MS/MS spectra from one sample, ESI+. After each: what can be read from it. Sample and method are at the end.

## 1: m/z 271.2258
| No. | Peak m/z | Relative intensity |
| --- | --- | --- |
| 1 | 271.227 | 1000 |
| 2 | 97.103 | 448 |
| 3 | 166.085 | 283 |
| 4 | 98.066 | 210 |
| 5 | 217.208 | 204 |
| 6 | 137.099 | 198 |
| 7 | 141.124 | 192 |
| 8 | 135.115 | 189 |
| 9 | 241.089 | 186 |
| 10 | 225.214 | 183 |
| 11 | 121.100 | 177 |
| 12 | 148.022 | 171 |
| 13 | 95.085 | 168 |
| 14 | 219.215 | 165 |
Composition C16H31O3+; not identified further. A better scan would help confirm this. Some main peaks are unassigned, so the spectrum may be mixed. Observed at 368 s.

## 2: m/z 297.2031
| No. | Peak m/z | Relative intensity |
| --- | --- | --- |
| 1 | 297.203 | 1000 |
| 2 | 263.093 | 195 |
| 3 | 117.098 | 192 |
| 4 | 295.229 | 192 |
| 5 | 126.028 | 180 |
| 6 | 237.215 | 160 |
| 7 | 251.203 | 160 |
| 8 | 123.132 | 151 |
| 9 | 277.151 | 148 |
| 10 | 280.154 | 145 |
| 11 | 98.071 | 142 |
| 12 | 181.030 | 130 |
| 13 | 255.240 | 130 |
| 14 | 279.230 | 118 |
Composition C15H30NaO4+; not identified further. Another ion of the same compound would help confirm this. Some main peaks are unassigned, so the spectrum may be mixed. Observed at 363 s.

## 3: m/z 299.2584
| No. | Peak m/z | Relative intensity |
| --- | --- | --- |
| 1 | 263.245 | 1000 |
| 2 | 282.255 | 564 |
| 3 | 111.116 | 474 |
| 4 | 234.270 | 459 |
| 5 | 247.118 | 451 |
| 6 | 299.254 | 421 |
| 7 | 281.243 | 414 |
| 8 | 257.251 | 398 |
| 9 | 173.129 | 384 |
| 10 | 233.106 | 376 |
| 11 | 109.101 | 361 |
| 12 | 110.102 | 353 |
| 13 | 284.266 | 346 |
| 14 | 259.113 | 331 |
Ion formula probably C18H35O3+. Some main peaks are unassigned, so the spectrum may be mixed. Observed at 349 s.

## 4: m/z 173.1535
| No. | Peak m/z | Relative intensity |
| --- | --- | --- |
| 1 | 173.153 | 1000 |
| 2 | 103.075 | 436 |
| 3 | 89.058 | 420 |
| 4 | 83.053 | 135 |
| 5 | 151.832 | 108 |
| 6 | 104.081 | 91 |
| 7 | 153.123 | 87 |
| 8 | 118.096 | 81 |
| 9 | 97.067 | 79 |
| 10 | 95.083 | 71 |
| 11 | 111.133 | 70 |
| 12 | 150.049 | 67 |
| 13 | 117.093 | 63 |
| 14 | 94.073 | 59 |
Composition C10H21O2+; not identified further. A better scan would help confirm this. Observed at 341 s.

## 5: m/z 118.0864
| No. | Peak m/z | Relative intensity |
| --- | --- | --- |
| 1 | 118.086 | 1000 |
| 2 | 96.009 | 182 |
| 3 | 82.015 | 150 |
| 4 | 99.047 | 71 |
Ion formula probably C5H12NO2+. Observed at 351 s.

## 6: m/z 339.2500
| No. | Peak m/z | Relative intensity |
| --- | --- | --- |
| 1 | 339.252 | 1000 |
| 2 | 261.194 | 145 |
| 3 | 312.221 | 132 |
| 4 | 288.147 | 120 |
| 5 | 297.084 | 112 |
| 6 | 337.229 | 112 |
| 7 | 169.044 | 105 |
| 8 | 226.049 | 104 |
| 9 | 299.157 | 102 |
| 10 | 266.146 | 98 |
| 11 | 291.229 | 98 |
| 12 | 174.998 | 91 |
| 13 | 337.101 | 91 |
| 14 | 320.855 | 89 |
Ion formula probably C18H36NaO4+. Another ion of the same compound would help confirm this. Observed at 347 s.

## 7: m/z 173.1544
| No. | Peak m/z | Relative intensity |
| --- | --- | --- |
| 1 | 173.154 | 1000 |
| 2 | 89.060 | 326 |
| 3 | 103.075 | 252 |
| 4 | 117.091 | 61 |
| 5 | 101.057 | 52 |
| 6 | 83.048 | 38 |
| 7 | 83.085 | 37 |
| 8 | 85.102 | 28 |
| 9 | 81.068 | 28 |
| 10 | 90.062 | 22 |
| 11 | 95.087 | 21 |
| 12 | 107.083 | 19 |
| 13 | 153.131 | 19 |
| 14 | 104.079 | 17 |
Fragments: 117.091 C6H13O2+, 103.075 C5H11O2+, 83.085 C6H11+. Tentatively Capric acid, CCCCCCCCCC(=O)O (C10H20O2, [M+H]+). Class: Fatty Acyls. Confidence 0.61. Observed at 343 s.
Structure candidates for C10H20O2 [M+H]+, most likely first: Capric acid, CCCCCCCCCC(=O)O, p=0.61; none of these, p=0.39

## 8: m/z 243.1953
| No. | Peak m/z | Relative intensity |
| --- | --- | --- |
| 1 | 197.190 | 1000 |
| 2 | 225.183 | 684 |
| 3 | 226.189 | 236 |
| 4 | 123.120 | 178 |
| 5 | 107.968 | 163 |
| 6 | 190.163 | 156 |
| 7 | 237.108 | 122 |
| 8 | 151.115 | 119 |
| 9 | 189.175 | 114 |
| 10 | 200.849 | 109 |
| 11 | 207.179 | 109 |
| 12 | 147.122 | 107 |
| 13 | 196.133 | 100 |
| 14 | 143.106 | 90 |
Peaks explained: 225.183 C14H25O2+, 197.190 C13H25O+, 143.106 C8H15O2+. C14H27O3+; most likely C14H26O3 as [M+H]+. No structure assigned. Confidence 0.83. Observed at 357 s.

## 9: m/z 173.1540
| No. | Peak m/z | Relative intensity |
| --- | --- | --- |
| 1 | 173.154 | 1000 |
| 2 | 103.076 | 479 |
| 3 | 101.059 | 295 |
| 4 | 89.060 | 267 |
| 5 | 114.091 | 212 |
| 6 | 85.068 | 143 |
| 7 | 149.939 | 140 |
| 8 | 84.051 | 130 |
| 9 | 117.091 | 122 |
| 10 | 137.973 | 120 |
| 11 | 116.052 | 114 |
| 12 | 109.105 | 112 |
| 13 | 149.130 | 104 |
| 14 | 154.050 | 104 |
Fragment formulas: 103.076 C5H11O2+, 101.059 C5H9O2+. C10H21O2+; most likely C10H20O2 as [M+H]+. No structure assigned. Observed at 344 s.

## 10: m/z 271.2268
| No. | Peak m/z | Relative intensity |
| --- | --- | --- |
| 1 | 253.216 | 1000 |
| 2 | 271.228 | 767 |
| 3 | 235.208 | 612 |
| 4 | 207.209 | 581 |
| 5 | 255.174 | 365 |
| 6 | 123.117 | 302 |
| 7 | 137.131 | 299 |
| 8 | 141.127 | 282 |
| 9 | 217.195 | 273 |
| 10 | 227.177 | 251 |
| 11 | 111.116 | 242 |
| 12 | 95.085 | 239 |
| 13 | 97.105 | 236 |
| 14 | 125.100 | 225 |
Fragments: 253.216 C16H29O2+, 207.209 C15H27+, 123.117 C9H15+. Ion formula probably C16H31O3+. Observed at 381 s.

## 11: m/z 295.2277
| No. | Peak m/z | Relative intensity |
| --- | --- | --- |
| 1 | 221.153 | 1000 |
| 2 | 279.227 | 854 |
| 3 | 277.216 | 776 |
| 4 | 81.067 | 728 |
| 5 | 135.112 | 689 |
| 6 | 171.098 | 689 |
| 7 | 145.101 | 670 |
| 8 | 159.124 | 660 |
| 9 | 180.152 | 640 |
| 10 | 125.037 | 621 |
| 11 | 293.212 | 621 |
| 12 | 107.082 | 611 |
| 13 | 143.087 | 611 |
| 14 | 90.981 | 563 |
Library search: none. Formula: undetermined. Neutral losses: H2O to 277.216. Observed at 376 s.

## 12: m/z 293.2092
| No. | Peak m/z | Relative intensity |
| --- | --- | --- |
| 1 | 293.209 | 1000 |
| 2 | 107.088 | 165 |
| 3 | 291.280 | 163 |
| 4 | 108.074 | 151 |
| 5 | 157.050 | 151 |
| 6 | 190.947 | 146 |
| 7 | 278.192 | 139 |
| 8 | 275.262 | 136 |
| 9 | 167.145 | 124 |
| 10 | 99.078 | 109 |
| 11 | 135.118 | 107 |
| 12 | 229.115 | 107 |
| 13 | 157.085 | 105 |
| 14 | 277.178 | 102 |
Ion formula probably C16H30NaO3+. Another ion of the same compound would help confirm this. Observed at 371 s.

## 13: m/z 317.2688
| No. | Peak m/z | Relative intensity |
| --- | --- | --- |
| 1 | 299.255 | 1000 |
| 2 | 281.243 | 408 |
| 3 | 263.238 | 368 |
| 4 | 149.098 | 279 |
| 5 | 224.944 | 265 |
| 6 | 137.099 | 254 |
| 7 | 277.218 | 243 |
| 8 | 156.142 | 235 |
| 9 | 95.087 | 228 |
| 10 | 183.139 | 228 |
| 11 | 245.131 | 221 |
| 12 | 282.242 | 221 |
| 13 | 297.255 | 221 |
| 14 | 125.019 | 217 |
Peaks explained: 263.238 C18H31O+, 95.087 C7H11+. Ion formula probably C18H37O4+. Some main peaks are unassigned, so the spectrum may be mixed. Observed at 348 s.

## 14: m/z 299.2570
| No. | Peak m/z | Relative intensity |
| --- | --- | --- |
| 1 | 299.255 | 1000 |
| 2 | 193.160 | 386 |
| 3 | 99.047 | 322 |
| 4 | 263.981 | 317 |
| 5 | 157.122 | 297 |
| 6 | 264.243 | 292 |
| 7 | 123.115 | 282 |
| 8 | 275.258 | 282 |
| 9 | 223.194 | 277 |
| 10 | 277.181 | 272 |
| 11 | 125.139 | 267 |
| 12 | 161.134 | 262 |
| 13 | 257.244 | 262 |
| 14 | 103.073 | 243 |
Ion formula probably C18H35O3+. A better scan would help confirm this. Some main peaks are unassigned, so the spectrum may be mixed. Observed at 348 s.

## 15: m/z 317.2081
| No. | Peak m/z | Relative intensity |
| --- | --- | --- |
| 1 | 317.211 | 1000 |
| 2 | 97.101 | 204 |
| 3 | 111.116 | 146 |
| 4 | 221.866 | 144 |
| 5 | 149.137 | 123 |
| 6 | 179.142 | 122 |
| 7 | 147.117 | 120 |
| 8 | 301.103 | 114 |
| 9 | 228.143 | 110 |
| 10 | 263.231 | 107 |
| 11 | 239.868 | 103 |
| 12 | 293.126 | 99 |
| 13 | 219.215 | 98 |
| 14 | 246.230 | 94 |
Composition C18H30NaO3+; not identified further. Another ion of the same compound would help confirm this. Observed at 377 s.

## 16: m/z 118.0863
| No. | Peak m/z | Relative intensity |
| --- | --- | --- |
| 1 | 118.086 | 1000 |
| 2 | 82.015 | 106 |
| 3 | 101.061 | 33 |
Ion formula probably C5H12NO2+. A better scan would help confirm this. Observed at 369 s.

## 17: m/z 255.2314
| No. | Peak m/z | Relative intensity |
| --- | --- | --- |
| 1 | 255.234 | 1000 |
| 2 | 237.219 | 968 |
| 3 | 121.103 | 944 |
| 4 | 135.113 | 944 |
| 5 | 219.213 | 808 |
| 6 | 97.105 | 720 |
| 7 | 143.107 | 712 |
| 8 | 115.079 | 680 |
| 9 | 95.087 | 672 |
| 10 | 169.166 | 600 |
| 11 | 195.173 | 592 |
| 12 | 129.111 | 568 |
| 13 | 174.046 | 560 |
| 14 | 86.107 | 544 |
Peaks explained: 237.219 C16H29O+, 195.173 C13H23O+, 143.107 C8H15O2+. Composition C16H31O2+; not identified further. Some main peaks are unassigned, so the spectrum may be mixed. Observed at 367 s.

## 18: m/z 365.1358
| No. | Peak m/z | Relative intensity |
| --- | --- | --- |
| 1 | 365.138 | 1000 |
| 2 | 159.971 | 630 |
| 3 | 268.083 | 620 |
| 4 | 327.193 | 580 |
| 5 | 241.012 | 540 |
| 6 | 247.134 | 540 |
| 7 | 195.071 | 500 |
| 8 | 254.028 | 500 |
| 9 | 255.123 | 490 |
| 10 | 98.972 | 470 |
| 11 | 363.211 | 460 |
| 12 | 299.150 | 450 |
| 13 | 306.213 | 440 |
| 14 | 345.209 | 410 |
Composition C20H22NaO5+; not identified further. Another ion of the same compound would help confirm this. Some main peaks are unassigned, so the spectrum may be mixed. Observed at 380 s.

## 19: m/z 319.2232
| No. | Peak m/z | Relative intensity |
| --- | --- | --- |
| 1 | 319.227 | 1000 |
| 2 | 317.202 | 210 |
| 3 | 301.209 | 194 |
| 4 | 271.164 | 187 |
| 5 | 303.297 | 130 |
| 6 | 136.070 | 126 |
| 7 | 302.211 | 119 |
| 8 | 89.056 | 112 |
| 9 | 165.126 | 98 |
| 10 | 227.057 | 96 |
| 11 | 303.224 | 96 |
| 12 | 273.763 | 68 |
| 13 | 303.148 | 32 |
Ion formula probably C18H32NaO3+. Another ion of the same compound would help confirm this. Observed at 369 s.

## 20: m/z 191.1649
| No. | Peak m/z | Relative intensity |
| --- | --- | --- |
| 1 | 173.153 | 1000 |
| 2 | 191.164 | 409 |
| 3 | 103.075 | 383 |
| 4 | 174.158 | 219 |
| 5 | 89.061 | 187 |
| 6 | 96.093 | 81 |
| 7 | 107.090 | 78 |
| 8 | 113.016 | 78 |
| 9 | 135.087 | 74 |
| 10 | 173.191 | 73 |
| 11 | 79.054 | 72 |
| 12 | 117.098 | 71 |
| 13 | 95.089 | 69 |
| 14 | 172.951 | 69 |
Ion formula probably C10H23O3+. Another ion of the same compound would help confirm this. Confidence 0.87. Observed at 342 s.

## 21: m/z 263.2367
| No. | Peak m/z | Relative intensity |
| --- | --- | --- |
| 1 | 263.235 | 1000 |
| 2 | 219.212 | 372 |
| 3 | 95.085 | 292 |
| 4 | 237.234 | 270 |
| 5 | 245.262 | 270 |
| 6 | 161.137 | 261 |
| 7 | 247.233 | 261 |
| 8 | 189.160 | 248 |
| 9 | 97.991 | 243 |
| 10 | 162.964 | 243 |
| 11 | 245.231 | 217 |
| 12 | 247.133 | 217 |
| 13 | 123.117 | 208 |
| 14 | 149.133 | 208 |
Composition C18H31O+; not identified further. A better scan would help confirm this. Some main peaks are unassigned, so the spectrum may be mixed. Observed at 377 s.

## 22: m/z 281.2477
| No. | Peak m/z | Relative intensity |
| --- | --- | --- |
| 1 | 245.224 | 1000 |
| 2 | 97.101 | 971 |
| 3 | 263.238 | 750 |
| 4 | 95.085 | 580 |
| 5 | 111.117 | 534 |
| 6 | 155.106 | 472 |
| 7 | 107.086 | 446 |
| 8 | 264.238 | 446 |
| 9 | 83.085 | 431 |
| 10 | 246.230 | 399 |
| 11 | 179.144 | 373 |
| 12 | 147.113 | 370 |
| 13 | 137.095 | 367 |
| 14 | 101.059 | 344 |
Composition C18H33O2+; not identified further. Confidence 1.00. Observed at 378 s.

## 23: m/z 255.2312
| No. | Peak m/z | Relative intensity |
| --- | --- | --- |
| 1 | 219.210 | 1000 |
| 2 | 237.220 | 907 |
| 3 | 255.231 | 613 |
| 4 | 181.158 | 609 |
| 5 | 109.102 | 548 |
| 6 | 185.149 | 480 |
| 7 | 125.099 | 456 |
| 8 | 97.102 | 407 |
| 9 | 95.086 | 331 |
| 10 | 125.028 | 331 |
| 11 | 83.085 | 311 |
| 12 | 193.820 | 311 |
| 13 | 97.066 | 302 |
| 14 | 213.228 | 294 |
Main product ions: 237.220 C16H29O+, 219.210 C16H27+. Composition C16H31O2+; not identified further. Some main peaks are unassigned, so the spectrum may be mixed. Observed at 360 s.

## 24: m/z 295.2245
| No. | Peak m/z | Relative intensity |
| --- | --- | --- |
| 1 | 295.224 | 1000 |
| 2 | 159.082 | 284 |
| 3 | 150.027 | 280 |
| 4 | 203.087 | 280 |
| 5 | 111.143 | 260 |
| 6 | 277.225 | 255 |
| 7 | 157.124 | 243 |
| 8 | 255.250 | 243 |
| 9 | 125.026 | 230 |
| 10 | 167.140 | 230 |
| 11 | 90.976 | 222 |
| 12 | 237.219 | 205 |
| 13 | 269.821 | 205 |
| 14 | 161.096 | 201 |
Composition C18H31O3+; not identified further. A better scan would help confirm this. Some main peaks are unassigned, so the spectrum may be mixed. Observed at 373 s.

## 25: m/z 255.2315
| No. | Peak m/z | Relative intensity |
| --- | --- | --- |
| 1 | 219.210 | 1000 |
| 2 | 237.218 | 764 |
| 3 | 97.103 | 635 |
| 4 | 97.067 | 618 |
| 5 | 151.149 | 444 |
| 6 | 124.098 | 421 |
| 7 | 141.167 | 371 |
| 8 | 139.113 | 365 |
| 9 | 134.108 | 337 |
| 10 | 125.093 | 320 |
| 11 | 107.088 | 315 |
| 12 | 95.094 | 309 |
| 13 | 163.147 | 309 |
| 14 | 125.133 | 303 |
Fragments: 219.210 C16H27+, 151.149 C11H19+. Composition C16H31O2+; not identified further. Some main peaks are unassigned, so the spectrum may be mixed. Observed at 356 s.

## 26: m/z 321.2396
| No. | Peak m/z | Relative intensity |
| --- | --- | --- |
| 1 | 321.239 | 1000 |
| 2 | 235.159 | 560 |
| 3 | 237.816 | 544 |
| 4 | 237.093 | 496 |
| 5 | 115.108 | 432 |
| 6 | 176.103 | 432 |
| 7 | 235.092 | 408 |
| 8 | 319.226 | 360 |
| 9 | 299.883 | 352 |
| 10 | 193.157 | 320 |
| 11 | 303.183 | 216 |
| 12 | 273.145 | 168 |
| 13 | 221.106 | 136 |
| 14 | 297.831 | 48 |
Ion formula probably C18H34NaO3+. Another ion of the same compound would help confirm this. Some main peaks are unassigned, so the spectrum may be mixed. Observed at 371 s.

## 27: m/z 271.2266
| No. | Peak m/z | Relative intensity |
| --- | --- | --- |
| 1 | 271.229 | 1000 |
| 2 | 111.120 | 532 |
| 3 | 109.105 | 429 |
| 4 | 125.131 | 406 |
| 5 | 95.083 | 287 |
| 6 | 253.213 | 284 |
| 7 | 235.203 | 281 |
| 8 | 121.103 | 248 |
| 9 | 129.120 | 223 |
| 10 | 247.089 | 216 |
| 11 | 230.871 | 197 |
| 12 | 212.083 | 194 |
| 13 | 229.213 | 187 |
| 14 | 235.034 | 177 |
Ion formula probably C16H31O3+. Some main peaks are unassigned, so the spectrum may be mixed. Observed at 363 s.

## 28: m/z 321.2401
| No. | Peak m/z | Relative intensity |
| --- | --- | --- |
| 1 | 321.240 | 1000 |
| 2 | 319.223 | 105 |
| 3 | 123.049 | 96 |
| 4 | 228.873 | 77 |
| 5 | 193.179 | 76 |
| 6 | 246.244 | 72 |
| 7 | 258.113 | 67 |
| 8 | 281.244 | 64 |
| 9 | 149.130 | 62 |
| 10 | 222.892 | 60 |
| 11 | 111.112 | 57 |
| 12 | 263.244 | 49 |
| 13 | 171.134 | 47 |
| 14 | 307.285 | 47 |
Composition C18H34NaO3+; not identified further. Another ion of the same compound would help confirm this. Observed at 378 s.

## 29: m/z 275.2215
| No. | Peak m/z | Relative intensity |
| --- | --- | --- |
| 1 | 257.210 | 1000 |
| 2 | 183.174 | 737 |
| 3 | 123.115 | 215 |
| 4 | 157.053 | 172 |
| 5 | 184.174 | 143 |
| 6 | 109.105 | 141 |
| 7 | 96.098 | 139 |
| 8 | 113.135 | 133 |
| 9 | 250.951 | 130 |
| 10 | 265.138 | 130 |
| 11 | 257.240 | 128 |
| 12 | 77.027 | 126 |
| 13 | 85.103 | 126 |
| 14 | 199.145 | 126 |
Peaks explained: 257.210 C15H29O3+, 183.174 C12H23O+, 123.115 C9H15+. Tentatively the lipid MG 12:0 (C15H30O4, [M+H]+). Observed at 363 s.

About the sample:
Source given for the study: Homo sapiens
Acquired on: maXis
Method: UPLC-Q-TOF maXis positive mode
Material: personal beauty product
Data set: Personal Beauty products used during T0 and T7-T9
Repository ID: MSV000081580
